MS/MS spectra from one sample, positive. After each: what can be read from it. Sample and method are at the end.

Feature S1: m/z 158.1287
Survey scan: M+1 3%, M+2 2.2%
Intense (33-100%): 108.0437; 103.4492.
Composition C7H16N3O+; not identified further. May be an in-source fragment. Much of the strong signal is not assigned to this ion. Eluted at 517 s. Energy setting: 15.

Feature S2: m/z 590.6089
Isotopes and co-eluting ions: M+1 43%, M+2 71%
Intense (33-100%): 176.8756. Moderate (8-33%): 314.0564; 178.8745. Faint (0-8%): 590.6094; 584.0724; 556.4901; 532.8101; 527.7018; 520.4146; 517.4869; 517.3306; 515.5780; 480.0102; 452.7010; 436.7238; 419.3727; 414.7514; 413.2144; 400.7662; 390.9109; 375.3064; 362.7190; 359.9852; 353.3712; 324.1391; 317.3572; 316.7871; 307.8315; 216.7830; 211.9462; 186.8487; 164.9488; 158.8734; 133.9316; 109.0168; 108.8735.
Reads as inorganic or metal-containing ion. A better scan would help confirm this. Confidence 0.78. Eluted at 540 s. Energy setting: 15.

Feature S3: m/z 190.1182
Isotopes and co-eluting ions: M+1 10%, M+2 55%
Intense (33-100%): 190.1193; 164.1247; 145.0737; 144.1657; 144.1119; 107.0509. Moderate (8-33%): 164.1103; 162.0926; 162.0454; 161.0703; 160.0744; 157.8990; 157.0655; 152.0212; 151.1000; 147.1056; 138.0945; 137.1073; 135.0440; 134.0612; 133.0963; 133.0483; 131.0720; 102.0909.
Low-mass fragments fit 137.1073 C8H13N2+, 133.0963 C5H13N2O2+. Formula: undetermined. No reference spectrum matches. Eluted at 562 s. Energy setting: 15.

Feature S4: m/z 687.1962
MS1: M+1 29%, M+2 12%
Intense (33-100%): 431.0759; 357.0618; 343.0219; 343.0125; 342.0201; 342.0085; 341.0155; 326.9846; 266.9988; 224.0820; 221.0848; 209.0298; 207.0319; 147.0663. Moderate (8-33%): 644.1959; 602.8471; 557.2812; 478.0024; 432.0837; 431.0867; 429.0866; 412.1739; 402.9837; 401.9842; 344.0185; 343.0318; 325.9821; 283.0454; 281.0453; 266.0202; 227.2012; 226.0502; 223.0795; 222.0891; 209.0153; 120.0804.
Neutral losses: HNCO to 644.1959. Low-mass fragments fit 120.0804 C8H10N+. Often a marker: 120.0804 (phenylalanine immonium); isomers are possible. Formula: undetermined. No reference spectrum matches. Eluted at 587 s. Energy setting: 15.

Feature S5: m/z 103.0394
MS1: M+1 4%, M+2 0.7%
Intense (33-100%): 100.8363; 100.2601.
Ion formula probably C4H7O3+. May be an in-source fragment. Much of the strong signal is not assigned to this ion. Eluted at 589 s. Energy setting: 15.

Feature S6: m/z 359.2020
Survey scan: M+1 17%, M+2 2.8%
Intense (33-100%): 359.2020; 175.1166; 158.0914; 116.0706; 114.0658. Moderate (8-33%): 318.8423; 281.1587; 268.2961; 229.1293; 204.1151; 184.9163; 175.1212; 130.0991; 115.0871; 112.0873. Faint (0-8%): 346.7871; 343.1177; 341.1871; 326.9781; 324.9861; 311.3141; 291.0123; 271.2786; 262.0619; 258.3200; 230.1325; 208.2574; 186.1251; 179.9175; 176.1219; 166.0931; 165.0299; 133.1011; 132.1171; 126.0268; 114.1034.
Likely formula C14H26N6O5 ([M+H]+, ion C14H27N6O5+). Confidence 0.86. Eluted at 612 s. Energy setting: 15.
Peaks: 112.0873: C5H10N3+; 114.0658: C4H8N3O+; 114.1034: C5H12N3+; 115.0871: C5H11N2O+; 116.0706: C5H10NO2+; 133.1011: C10H13+; 165.0299: C7H5N2O3+ loss of C7H22N4O2; 229.1293: C9H17N4O3+ loss of C5H10N2O2; 281.1587: C8H21N6O5+ loss of C6H6; 359.2020: C14H27N6O5+ precursor

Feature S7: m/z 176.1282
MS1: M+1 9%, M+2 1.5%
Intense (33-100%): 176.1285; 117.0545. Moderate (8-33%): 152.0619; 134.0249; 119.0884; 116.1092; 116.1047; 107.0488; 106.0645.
Ion formula probably C8H18NO3+. Eluted at 628 s. Energy setting: 15.

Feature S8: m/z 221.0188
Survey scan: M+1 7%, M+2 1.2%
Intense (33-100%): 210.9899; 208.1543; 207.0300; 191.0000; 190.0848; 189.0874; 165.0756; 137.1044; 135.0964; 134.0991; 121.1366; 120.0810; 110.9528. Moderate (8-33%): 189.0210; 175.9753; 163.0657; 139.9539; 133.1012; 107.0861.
Formula: undetermined. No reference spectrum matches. Eluted at 643 s. Energy setting: 15.

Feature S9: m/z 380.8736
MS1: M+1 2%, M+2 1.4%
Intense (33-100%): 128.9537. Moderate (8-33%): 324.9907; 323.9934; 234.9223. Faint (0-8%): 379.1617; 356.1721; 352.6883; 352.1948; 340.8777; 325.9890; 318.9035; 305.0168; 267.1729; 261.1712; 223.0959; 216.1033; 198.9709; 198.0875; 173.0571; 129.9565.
Reads as inorganic or metal-containing ion. A better scan would help confirm this. Confidence 0.78. Eluted at 644 s. Energy setting: 15.

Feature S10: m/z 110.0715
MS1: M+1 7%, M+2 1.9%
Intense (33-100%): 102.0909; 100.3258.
Ion formula probably C5H8N3+. May be an in-source fragment. Much of the strong signal is not assigned to this ion. Eluted at 692 s. Energy setting: 15.

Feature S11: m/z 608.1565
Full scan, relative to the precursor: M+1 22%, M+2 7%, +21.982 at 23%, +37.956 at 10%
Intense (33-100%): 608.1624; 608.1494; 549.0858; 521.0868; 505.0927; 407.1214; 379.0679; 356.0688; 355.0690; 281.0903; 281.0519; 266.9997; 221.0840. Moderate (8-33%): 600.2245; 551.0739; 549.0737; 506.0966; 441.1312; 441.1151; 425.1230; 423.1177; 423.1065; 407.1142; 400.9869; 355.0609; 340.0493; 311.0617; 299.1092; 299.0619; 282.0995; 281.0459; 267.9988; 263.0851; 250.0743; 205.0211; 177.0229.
Neutral losses: C3H9N to 549.0858. Formula: undetermined. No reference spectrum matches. Eluted at 704 s. Energy setting: 15.

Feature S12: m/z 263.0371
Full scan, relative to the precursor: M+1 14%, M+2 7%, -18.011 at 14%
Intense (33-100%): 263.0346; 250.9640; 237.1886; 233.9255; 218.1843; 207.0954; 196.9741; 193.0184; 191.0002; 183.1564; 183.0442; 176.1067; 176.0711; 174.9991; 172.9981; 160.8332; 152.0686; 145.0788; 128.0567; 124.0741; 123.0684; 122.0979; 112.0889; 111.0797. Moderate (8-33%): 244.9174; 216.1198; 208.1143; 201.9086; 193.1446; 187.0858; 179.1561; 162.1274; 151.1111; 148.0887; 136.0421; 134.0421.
Formula: undetermined. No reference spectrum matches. Eluted at 720 s. Energy setting: 15.

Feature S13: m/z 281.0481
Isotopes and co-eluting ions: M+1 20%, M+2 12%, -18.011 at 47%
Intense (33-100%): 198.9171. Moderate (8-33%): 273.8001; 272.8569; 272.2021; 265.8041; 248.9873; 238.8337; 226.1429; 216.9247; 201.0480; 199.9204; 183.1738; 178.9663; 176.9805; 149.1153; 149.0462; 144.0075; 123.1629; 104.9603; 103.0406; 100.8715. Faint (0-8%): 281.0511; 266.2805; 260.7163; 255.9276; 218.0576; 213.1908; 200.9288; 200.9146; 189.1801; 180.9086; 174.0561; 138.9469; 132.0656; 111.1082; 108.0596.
Formula: undetermined. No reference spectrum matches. Eluted at 723 s. Energy setting: 15.

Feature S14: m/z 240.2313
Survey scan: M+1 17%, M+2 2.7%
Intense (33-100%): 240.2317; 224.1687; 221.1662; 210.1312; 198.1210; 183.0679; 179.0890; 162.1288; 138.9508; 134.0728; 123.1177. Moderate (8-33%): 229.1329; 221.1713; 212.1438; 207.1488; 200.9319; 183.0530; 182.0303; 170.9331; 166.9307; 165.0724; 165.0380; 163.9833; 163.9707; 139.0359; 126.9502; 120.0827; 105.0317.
Low-mass fragments fit 123.1177 C9H15+. Formula: undetermined. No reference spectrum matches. Eluted at 733 s. Energy setting: 15.

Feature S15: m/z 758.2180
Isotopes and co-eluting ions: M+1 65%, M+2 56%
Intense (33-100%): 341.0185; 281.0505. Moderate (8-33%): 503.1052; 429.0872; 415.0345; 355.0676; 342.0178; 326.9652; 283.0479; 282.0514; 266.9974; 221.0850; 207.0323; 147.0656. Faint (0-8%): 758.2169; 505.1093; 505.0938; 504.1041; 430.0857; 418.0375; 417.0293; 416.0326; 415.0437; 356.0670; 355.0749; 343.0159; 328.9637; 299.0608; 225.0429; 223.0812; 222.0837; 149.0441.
Reads as siloxane background ion. Confidence 0.95. Eluted at 751 s. Energy setting: 15.

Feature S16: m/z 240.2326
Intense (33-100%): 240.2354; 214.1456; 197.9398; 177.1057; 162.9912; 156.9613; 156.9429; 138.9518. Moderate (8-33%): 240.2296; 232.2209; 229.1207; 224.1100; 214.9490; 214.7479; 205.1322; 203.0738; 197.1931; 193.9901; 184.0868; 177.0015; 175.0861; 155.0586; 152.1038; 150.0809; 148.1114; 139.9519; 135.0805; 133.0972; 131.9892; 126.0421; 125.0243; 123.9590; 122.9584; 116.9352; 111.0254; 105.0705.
Formula: undetermined. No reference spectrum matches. The spectrum may be mixed. Eluted at 763 s. Energy setting: 15.

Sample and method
Mass spectrometer: Waters SYNAPT G2-S
